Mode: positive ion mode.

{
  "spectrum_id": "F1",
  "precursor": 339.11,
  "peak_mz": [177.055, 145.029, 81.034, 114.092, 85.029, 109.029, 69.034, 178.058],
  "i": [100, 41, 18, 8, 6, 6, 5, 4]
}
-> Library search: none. No formula scored well. Fragments with one fitting formula: 114.092 C6H12NO+, 109.029 C6H5O2+, 85.029 C4H5O2+, 81.034 C5H5O+, 69.034 C4H5O+. Elutes at 2.2 min.

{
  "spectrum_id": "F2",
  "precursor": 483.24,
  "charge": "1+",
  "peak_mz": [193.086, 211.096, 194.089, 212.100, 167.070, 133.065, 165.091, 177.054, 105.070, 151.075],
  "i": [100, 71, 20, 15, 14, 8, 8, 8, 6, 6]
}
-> Best ion formula, uncertain: C24H36NO9+. The selected precursor is its M+1 isotope peak. (p = 0.73). Elutes at 1.9 min.

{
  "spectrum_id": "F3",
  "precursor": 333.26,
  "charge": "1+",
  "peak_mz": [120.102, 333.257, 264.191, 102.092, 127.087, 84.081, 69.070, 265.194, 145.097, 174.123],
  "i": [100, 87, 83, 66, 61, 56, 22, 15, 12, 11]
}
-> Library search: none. No formula scored well. Fragments with one fitting formula: 174.123 C7H16N3O2+, 127.087 C6H11N2O+, 120.102 C5H14NO2+, 102.092 C5H12NO+, 84.081 C5H10N+, 69.070 C5H9+. Elutes at 1.9 min.

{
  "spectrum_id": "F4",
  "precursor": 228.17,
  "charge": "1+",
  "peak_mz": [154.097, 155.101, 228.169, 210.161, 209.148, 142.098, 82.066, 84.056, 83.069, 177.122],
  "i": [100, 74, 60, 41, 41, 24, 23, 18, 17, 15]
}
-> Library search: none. No formula scored well. Fragments with one fitting formula: 154.097 C7H12N3O+, 142.098 C6H12N3O+, 82.066 C5H8N+. Elutes at 1.4 min.

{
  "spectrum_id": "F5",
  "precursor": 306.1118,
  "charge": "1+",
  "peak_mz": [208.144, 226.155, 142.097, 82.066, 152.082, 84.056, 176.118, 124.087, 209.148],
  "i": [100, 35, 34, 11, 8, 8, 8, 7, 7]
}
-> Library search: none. No formula scored well. Fragments with one fitting formula: 152.082 C7H10N3O+, 142.097 C6H12N3O+, 124.087 C6H10N3+, 84.056 C3H6N3+, 82.066 C5H8N+. Elutes at 1.5 min.

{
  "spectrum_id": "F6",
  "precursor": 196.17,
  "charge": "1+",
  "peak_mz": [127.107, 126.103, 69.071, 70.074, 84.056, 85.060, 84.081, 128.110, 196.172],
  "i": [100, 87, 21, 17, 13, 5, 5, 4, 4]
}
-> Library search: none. No formula scored well. Fragments with one fitting formula: 126.103 C6H12N3+, 69.071 C5H9+. Elutes at 2.2 min.

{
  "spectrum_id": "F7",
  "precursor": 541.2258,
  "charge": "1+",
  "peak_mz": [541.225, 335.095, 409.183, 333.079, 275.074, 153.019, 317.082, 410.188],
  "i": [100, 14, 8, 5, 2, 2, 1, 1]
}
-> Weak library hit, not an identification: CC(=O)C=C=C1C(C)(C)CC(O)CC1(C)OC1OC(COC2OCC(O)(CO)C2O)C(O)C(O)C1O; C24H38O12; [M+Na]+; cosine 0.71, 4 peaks. No formula scored well. Elutes at 1.6 min.

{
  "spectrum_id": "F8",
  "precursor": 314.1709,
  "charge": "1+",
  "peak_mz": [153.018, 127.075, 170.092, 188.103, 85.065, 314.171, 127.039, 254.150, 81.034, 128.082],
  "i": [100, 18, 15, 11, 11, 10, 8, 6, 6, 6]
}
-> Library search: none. No formula scored well. Fragments with one fitting formula: 170.092 C7H12N3O2+, 127.075 C7H11O2+, 127.039 C6H7O3+, 85.065 C5H9O+, 81.034 C5H5O+. Elutes at 1.8 min.

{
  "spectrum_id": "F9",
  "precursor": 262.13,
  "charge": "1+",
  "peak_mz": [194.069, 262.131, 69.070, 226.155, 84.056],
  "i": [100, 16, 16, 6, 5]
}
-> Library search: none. No formula scored well. Fragments with one fitting formula: 84.056 C3H6N3+, 69.070 C5H9+. Elutes at 1.8 min.

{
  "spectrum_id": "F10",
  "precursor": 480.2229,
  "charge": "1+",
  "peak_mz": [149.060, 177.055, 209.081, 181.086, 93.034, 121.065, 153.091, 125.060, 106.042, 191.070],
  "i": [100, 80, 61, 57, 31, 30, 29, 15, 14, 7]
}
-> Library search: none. No formula scored well. Fragments with one fitting formula: 125.060 C7H9O2+, 121.065 C8H9O+, 93.034 C6H5O+. Elutes at 1.9 min.

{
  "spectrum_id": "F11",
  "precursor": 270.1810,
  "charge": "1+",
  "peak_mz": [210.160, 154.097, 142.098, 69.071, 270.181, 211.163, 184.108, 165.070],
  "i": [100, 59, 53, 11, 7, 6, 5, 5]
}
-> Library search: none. No formula scored well. Fragments with one fitting formula: 154.097 C7H12N3O+, 142.098 C6H12N3O+, 69.071 C5H9+. Elutes at 2.0 min.

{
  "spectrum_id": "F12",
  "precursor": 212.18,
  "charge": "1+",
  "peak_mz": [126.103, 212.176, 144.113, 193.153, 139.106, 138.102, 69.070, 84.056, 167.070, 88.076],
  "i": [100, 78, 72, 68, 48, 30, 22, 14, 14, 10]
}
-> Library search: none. No formula scored well. Elutes at 1.5 min.

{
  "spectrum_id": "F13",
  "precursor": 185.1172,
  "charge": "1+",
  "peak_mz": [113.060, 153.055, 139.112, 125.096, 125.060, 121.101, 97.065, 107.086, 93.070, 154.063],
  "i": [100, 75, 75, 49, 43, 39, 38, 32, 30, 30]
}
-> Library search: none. No formula scored well. Fragments with one fitting formula: 139.112 C9H15O+, 125.096 C8H13O+, 125.060 C7H9O2+, 121.101 C9H13+, 113.060 C6H9O2+, 107.086 C8H11+, 97.065 C6H9O+, 93.070 C7H9+. Elutes at 2.2 min.

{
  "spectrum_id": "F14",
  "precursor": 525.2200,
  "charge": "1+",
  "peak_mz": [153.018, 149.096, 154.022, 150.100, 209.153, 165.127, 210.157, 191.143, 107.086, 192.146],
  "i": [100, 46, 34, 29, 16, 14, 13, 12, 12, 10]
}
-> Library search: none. No formula scored well. Fragments with one fitting formula: 165.127 C11H17O+, 149.096 C10H13O+, 107.086 C8H11+. Elutes at 2.0 min.

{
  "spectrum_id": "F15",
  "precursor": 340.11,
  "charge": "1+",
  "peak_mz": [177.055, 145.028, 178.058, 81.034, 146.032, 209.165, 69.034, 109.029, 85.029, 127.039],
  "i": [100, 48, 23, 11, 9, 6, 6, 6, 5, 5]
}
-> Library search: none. No formula scored well. Fragments with one fitting formula: 109.029 C6H5O2+, 85.029 C4H5O2+, 81.034 C5H5O+, 69.034 C4H5O+. Elutes at 1.7 min.

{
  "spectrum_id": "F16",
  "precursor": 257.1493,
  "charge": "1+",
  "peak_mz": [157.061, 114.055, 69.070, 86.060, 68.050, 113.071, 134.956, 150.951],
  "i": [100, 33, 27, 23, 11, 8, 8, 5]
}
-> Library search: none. No formula scored well. Fragments with one fitting formula: 157.061 C6H9N2O3+, 114.055 C5H8NO2+, 113.071 C5H9N2O+, 86.060 C4H8NO+, 69.070 C5H9+, 68.050 C4H6N+. Elutes at 2.1 min.

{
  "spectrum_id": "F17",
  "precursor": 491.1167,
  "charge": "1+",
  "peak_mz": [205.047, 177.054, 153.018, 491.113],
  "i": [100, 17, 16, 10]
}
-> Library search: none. No formula scored well. Elutes at 1.7 min.

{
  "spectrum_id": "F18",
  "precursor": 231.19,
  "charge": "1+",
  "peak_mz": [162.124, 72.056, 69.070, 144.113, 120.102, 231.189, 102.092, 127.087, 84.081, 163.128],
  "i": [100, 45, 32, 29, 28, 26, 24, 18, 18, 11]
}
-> C11H24N3O2+; most likely C11H23N3O2 as [M+H]+. No structure assigned. The selected precursor is its M+1 isotope peak. (p = 0.88). Elutes at 1.5 min.

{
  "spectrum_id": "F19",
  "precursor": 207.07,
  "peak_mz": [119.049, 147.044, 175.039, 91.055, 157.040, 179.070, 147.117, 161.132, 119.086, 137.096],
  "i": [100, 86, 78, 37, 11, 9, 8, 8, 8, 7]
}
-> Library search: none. No formula scored well. Fragments with one fitting formula: 119.086 C9H11+, 91.055 C7H7+. Elutes at 1.7 min.

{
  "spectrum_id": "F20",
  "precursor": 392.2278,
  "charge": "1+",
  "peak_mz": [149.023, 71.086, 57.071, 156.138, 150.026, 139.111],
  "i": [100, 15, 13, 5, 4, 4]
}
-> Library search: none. No formula scored well. Fragments with one fitting formula: 71.086 C5H11+, 57.071 C4H9+. Elutes at 2.2 min.

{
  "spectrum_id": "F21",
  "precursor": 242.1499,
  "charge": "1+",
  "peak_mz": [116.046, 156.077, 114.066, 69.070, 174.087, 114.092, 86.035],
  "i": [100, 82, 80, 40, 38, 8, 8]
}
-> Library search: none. No formula scored well. Fragments with one fitting formula: 174.087 C6H12N3O3+, 156.077 C6H10N3O2+, 114.092 C6H12NO+, 114.066 C4H8N3O+, 69.070 C5H9+. Elutes at 1.6 min.

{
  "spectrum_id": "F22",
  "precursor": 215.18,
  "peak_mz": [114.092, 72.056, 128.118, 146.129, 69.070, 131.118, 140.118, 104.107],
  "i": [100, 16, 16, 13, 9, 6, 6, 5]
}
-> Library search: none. No formula scored well. Fragments with one fitting formula: 69.070 C5H9+. Elutes at 1.9 min.

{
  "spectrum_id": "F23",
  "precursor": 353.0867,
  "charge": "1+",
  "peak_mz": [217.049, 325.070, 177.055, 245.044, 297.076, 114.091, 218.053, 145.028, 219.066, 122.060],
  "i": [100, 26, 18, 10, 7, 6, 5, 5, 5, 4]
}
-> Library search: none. No formula scored well. Fragments with one fitting formula: 114.091 C6H12NO+. Elutes at 1.7 min.

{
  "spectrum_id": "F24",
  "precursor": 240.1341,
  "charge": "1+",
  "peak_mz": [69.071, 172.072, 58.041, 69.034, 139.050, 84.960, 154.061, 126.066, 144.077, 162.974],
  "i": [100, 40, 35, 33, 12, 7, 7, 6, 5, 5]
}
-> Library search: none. No formula scored well. Fragments with one fitting formula: 172.072 C6H10N3O3+, 154.061 C6H8N3O2+, 144.077 C5H10N3O2+, 139.050 C6H7N2O2+, 126.066 C5H8N3O+, 69.071 C5H9+, 69.034 C4H5O+. Elutes at 2.0 min.

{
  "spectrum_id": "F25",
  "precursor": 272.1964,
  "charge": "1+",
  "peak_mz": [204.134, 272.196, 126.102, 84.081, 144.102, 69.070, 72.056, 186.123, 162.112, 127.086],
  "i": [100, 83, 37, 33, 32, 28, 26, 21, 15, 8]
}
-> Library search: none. No formula scored well. Fragments with one fitting formula: 144.102 C7H14NO2+, 127.086 C6H11N2O+, 126.102 C6H12N3+, 84.081 C5H10N+, 72.056 C2H6N3+, 69.070 C5H9+. Elutes at 1.9 min.

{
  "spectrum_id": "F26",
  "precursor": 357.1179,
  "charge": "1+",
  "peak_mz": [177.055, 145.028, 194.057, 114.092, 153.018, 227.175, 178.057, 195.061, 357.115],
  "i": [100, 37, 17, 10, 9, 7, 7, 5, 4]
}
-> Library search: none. No formula scored well. Fragments with one fitting formula: 114.092 C6H12NO+. Elutes at 1.7 min.

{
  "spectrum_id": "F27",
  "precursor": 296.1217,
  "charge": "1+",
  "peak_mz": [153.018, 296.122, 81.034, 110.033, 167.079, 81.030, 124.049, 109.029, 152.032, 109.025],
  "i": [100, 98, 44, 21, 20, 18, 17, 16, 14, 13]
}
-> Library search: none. No formula scored well. Fragments with one fitting formula: 109.029 C6H5O2+, 81.034 C5H5O+. Elutes at 1.7 min.

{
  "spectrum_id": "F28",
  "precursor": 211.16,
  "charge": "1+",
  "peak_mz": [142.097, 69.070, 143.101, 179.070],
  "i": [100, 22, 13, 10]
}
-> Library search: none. No formula scored well. Elutes at 2.1 min.

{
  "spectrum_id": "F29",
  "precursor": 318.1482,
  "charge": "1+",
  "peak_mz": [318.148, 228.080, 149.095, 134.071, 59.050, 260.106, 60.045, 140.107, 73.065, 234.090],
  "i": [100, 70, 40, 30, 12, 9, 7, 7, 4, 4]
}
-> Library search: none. No formula scored well. Fragments with one fitting formula: 140.107 C8H14NO+, 134.071 C7H8N3+, 73.065 C4H9O+, 60.045 C2H6NO+, 59.050 C3H7O+. Elutes at 1.4 min.

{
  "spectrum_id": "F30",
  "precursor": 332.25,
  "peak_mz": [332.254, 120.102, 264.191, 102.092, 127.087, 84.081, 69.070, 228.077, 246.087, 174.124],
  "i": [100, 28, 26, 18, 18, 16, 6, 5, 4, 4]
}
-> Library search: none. No formula scored well. Fragments with one fitting formula: 127.087 C6H11N2O+, 120.102 C5H14NO2+, 102.092 C5H12NO+, 84.081 C5H10N+, 69.070 C5H9+. Elutes at 1.8 min.

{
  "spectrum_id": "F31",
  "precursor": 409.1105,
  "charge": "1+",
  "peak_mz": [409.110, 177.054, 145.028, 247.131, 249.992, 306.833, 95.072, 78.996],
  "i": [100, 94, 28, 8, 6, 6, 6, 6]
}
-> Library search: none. No formula scored well. Elutes at 1.6 min.

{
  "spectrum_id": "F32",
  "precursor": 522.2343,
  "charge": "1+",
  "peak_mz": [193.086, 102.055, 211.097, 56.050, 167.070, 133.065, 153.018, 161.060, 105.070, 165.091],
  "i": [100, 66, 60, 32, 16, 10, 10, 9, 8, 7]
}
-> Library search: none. No formula scored well. Fragments with one fitting formula: 105.070 C8H9+, 102.055 C4H8NO2+. Elutes at 2.2 min.

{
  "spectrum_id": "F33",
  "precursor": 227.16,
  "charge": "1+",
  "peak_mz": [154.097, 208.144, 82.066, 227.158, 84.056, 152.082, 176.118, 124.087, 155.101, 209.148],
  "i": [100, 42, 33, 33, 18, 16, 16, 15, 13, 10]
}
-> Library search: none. No formula scored well. Fragments with one fitting formula: 154.097 C7H12N3O+, 152.082 C7H10N3O+, 124.087 C6H10N3+, 82.066 C5H8N+. Elutes at 1.4 min.

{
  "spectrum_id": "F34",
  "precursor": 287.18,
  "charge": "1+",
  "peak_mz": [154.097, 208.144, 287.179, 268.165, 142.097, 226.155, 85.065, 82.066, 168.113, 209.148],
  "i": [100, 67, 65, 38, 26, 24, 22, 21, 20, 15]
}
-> Best ion formula, uncertain: C13H24N3O4+. The selected precursor is its M+1 isotope peak. (p = 0.74). Elutes at 1.4 min.

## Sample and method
Species: Euphorbiaceae
Acquired on: Q-Exactive Plus
Study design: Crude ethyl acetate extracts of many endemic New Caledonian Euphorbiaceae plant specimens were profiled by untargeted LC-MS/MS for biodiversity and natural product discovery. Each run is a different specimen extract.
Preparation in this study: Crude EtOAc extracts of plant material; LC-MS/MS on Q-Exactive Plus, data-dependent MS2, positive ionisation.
Extract: ethyl acetate
Method: Q-Exactive Plus, ddMS2, positive mode
Material: plant crude extract
Setting: New Caledonia
Data set: New Caledonian Euphorbiaceae part2
